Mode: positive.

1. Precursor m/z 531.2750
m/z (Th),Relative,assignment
531.2736,1.00,C33H39O6+ (precursor)
119.0856,0.48,C9H11+
397.2010,0.13,C24H29O5+
133.0647,0.11,C9H9O+
411.1793,0.10,C24H27O6+
263.1279,0.06,C15H19O4+
307.1154,0.06,
235.1464,0.03,
Identity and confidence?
Ion formula probably C33H39O6+. This ion alone may not settle the call. It comes off at 2.2 min.

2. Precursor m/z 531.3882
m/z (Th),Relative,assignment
531.3873,1.00,C27H56NaO8+ (precursor)
119.0860,0.26,C9H11+
133.0642,0.05,C9H9O+
397.2000,0.05,
411.1801,0.04,
263.1290,0.03,
472.2928,0.02,
307.1212,0.02,
235.1475,0.01,
Which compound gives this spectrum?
C27H56NaO8+; most likely C27H56O8 as [M+Na]+. No structure assigned. This ion alone may not settle the call. It comes off at 2.0 min.

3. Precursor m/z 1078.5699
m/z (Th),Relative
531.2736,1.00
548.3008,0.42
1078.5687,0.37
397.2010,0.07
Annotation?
Ion formula probably C66H80NO12+. This ion alone may not settle the call. Some main peaks are unassigned, so the spectrum may be mixed. It comes off at 2.1 min.

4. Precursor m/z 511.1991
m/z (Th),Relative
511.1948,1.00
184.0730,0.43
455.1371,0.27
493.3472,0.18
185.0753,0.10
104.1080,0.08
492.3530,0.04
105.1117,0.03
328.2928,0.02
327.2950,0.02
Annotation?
Losses from the precursor: C4H8 to 455.1371. By mass alone: 104.1080 C5H14NO+. It comes off at 2.1 min.

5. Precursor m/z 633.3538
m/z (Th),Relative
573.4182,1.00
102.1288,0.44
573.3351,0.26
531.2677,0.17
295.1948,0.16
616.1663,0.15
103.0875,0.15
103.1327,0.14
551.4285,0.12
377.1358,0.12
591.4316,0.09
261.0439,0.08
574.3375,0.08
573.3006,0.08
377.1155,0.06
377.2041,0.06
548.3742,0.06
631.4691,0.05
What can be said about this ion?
Losses from the precursor: C2H4O2 to 573.3351. By mass alone: 103.0875 C4H11N2O+. It comes off at 2.2 min.

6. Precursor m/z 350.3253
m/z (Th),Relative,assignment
151.0965,1.00,C6H15O4+
333.3017,0.44,C19H41O4+
350.3290,0.39,C19H44NO4+ (precursor)
89.0605,0.17,
133.0855,0.08,
Identity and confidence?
[M+NH4]+ of C19H40O4; a weak lead is 2-[2-(2-tridecoxyethoxy)ethoxy]ethanol, CCCCCCCCCCCCCOCCOCCOCCO or something close to it. Class: Organooxygen compounds. It comes off at 2.2 min.
Structure candidates for C19H40O4 [M+NH4]+, most likely first: 2-[2-(2-tridecoxyethoxy)ethoxy]ethanol, CCCCCCCCCCCCCOCCOCCOCCO (0.51) | other (0.49)

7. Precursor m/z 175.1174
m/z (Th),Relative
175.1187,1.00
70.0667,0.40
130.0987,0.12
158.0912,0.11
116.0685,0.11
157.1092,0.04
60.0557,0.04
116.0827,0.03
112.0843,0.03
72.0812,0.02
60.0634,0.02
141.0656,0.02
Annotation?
Losses from the precursor: NH3 to 158.0912. By mass alone: 72.0812 C4H10N+. It comes off at 2.2 min.

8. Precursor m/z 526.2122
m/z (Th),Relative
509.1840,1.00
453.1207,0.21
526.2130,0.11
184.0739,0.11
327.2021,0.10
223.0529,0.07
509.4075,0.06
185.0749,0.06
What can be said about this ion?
Losses from the precursor: NH3 to 509.1840. It comes off at 2.1 min.

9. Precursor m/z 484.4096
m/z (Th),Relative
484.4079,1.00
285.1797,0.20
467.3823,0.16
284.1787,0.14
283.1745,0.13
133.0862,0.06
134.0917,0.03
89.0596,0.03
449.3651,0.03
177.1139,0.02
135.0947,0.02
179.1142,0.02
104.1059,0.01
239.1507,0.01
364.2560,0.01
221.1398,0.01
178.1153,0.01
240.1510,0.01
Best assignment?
Losses from the precursor: NH3 to 467.3823. By mass alone: 133.0862 C6H13O3+, 89.0596 C4H9O2+. It comes off at 2.0 min.

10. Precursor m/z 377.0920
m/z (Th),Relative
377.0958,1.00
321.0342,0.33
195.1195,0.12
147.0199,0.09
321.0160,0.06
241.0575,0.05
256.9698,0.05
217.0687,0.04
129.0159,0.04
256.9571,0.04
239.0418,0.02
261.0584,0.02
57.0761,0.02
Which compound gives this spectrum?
Reads as iron adduct ion (FeC17H23NO5+). This scan alone may not settle the call. It comes off at 2.1 min.

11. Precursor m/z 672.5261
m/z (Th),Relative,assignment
672.5270,1.00,C34H74NO11+ (precursor)
459.2793,0.18,C20H43O11+
133.0861,0.03,C6H13O3+
489.3572,0.03,
613.3510,0.03,
177.1108,0.02,
655.4990,0.02,C34H71O11+
552.4420,0.02,
89.0606,0.01,C4H9O2+
415.2565,0.01,
221.1385,0.01,C10H21O5+
371.2293,0.01,C16H35O9+
Best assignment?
C34H74NO11+; most likely C34H70O11 as [M+NH4]+. No structure assigned. It comes off at 2.2 min.
Structure candidates for C34H70O11 [M+NH4]+, most likely first: CCCCCCCCCCCCCCOCCOCCOCCOCCOCCOCCOCCOCCOCCOCCO (0.35) | CCCCCCCCCCCCC(C)OCCOCCOCCOCCOCCOCCOCCOCCOCCOCCO (in silico) (0.05) | other (0.60)

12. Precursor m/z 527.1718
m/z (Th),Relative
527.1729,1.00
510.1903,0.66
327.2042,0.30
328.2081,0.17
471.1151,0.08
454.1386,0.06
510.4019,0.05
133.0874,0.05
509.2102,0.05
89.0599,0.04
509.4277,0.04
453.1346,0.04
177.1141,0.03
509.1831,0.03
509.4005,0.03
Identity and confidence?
Ion formula probably C23H38KO7P2+. This ion alone may not settle the call. It comes off at 2.1 min.

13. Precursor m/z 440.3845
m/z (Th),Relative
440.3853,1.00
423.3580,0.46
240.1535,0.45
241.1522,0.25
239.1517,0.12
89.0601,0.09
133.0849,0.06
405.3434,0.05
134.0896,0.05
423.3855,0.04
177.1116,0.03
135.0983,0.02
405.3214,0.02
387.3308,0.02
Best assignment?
Losses from the precursor: NH3 to 423.3580. By mass alone: 89.0601 C4H9O2+. It comes off at 2.1 min.

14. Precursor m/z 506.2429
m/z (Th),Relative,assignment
489.2180,1.00,C23H39O7P2+
377.0927,0.81,C15H23O7P2+
433.1556,0.45,C19H31O7P2+
506.2447,0.32,C23H42NO7P2+ (precursor)
321.0296,0.26,C11H15O7P2+
147.0205,0.06,C5H8O3P+
Which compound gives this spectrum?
C23H42NO7P2+; most likely C23H38O7P2 as [M+NH4]+. No structure assigned. It comes off at 2.2 min.
Structure candidates for C23H38O7P2 [M+NH4]+, most likely first: CC(C)(C)c1cc(C(C)(C)C)c(OP2OCC3(CO2)COP(=O)(O)OC3)c(C(C)(C)C)c1 (in silico) (0.18) | other (0.82)

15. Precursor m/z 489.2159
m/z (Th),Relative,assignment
377.0927,1.00,C15H23O7P2+
489.2173,0.83,C23H39O7P2+ (precursor)
433.1537,0.61,C19H31O7P2+
321.0296,0.37,C11H15O7P2+
147.0205,0.10,C5H8O3P+
Best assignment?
Ion formula probably C23H39O7P2+. This ion alone may not settle the call. It comes off at 2.1 min.

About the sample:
Run type: pooled QC
Data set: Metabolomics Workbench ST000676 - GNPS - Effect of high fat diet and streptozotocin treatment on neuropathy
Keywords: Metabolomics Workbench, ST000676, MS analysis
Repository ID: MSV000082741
